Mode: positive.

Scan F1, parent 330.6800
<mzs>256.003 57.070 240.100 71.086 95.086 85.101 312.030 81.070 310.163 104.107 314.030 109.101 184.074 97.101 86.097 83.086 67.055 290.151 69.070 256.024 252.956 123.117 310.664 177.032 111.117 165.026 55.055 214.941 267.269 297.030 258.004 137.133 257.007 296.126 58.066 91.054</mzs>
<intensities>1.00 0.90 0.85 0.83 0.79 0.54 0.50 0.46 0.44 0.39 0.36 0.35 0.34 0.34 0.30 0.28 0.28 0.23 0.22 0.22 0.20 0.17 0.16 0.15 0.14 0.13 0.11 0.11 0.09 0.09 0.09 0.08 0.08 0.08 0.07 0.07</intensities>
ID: By mass alone: 123.117 C9H15+, 111.117 C8H15+, 109.101 C8H13+, 104.107 C5H14NO+, 97.101 C7H13+, 95.086 C7H11+, 91.054 C7H7+, 86.097 C5H12N+, 85.101 C6H13+, 83.086 C6H11+, 81.070 C6H9+, 71.086 C5H11+, 69.070 C5H9+, 67.055 C5H7+, 58.066 C3H8N+, 57.070 C4H9+, 55.055 C4H7+. Elutes at 5.4 min.

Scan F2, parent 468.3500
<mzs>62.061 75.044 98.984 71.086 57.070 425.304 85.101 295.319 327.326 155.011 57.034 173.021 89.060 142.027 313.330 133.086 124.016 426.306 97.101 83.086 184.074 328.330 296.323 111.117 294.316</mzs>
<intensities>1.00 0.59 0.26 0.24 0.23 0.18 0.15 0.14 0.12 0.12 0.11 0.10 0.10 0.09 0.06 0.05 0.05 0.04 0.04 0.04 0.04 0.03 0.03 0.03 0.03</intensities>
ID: Ranked ion formulas (unconfirmed): C30H46NO3+ 0.15; C27H50NO3S+ 0.11. By mass alone: 133.086 C6H13O3+, 89.060 C4H9O2+, 85.101 C6H13+, 75.044 C3H7O2+, 71.086 C5H11+, 62.061 C2H8NO+, 57.070 C4H9+, 57.034 C3H5O+. Elutes at 5.4 min.

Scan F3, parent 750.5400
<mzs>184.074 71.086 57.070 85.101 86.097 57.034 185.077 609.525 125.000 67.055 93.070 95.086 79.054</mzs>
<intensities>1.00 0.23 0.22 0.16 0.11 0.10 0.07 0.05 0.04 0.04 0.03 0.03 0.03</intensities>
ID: Tentative composition C43H77NO7P+. Class: Glycerophospholipids. (p = 0.82). Elutes at 5.6 min.
Annotated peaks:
m/z 57.034 C3H5O+
m/z 57.070 C4H9+
m/z 71.086 C5H11+
m/z 85.101 C6H13+
m/z 86.097 C5H12N+
m/z 125.000 C2H6O4P+
m/z 184.074 C5H15NO4P+
m/z 609.525 C41H69O3+

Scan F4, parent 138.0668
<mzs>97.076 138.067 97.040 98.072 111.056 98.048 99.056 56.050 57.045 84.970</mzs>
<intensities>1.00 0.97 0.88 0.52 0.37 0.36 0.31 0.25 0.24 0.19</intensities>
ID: Precursor loses HCN to 111.056. By mass alone: 111.056 C5H7N2O+, 97.040 C4H5N2O+, 57.045 C2H5N2+, 56.050 C3H6N+. Elutes at 5.7 min.

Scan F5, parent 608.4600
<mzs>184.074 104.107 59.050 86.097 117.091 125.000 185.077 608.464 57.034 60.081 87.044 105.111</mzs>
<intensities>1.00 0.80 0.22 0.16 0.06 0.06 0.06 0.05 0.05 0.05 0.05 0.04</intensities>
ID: By mass alone: 117.091 C6H13O2+, 104.107 C5H14NO+, 86.097 C5H12N+, 59.050 C3H7O+. Elutes at 5.7 min.

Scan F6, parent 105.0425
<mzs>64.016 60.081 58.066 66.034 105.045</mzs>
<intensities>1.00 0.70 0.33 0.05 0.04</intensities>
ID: Ion formula C4H6N2Na+; adduct and structure open. Another ion of the same compound would help confirm this. Elutes at 5.9 min.

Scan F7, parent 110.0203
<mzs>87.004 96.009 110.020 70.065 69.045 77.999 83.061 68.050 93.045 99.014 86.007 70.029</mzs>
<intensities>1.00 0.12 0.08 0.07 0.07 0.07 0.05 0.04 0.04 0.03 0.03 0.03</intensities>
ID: Unknown. Elutes at 5.5 min.

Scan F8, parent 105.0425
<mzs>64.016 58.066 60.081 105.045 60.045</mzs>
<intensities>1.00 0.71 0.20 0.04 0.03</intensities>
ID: Tentative composition C4H6N2Na+. Another ion of the same compound would help confirm this. (p = 0.80). Elutes at 5.5 min.
Annotated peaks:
m/z 64.016 C2H3NNa+ (C2H3N lost)

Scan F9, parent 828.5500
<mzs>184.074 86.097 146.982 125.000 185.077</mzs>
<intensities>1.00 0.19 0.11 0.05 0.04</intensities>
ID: Probably PC 40:9, C48H78NO8P, as [M+H]+. (p = 0.87). Elutes at 5.8 min.
Annotated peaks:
m/z 86.097 C5H12N+
m/z 125.000 C2H6O4P+
m/z 184.074 C5H15NO4P+

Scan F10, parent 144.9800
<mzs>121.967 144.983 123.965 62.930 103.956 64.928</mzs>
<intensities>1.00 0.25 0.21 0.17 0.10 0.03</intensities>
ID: Likely inorganic or metal-containing ion. (p = 0.80). Elutes at 5.7 min.

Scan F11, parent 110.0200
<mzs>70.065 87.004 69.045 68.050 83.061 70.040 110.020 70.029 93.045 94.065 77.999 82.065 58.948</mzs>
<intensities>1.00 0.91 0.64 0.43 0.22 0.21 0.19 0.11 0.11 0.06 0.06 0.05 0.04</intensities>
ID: By mass alone: 70.029 C3H4NO+. Elutes at 5.9 min.

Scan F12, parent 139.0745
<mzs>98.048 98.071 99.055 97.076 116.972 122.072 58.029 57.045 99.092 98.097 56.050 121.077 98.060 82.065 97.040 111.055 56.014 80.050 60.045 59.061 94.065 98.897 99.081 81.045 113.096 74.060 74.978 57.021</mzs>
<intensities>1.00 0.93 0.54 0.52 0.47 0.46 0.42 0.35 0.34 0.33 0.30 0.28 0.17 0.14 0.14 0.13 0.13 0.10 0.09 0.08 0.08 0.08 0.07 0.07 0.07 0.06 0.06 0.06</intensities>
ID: By mass alone: 111.055 C5H7N2O+, 99.081 C6H11O+, 99.055 C4H7N2O+, 98.071 C4H8N3+, 98.060 C5H8NO+, 97.076 C5H9N2+, 97.040 C4H5N2O+, 94.065 C6H8N+, 82.065 C5H8N+, 81.045 C4H5N2+, 80.050 C5H6N+, 59.061 C2H7N2+. Elutes at 6.0 min.

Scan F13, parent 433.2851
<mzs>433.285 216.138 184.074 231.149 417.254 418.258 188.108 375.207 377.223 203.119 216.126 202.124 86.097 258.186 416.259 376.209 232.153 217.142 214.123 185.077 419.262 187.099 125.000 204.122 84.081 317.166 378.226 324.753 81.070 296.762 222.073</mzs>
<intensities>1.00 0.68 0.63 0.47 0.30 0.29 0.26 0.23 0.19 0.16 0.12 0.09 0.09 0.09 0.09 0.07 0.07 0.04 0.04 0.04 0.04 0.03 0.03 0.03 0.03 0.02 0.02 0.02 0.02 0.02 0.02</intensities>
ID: Ranked ion formulas (unconfirmed): C20H41N4O4S+ 0.42. Precursor loses NH3 to 416.259, C4H8 to 377.223. By mass alone: 86.097 C5H12N+. Elutes at 5.8 min.

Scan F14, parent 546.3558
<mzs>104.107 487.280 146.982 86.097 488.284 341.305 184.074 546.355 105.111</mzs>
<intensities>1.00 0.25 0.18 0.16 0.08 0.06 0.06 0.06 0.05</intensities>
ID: Likely formula C26H54NO7P ([M+Na]+, ion C26H54NNaO7P+). Class: Glycerophospholipids. (p = 0.98). Elutes at 5.4 min.
Annotated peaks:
m/z 86.097 C5H12N+
m/z 104.107 C5H14NO+
m/z 146.982 C2H5NaO4P+
m/z 341.305 C21H41O3+
m/z 487.280 C23H45NaO7P+ (C3H9N lost)
m/z 546.355 C26H54NNaO7P+ (precursor)

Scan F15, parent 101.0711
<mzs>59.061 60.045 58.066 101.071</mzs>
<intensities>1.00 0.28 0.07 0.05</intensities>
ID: Likely formula C4H8N2O ([M+H]+, ion C4H9N2O+). Class: Carboxylic acids and derivatives. (p = 0.82). Elutes at 6.0 min.
Annotated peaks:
m/z 58.066 C3H8N+ (HNCO lost)
m/z 59.061 C2H7N2+ (C2H2O lost)
m/z 60.045 C2H6NO+ (C2H3N lost)
m/z 101.071 C4H9N2O+ (precursor)
Chance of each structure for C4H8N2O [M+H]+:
N-(1-aminoethylidene)acetamide, CC(=O)N=C(C)N: 0.20
N-(methyliminomethyl)acetamide, CN=CNC(C)=O: 0.05
none of these: 0.75

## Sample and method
Organism: Mus musculus
MS platform: Q Exactive
Preparation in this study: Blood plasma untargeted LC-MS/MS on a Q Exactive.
Study design: Mice were raised for 10 weeks under normal oxygen or intermittent hypoxia. Blood plasma was profiled by untargeted LC-MS to look for metabolic differences.
Material: blood plasma
Time: 10 weeks
Dataset: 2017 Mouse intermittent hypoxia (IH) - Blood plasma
Tags: intermittent hypoxia, Blood plasma
Accession: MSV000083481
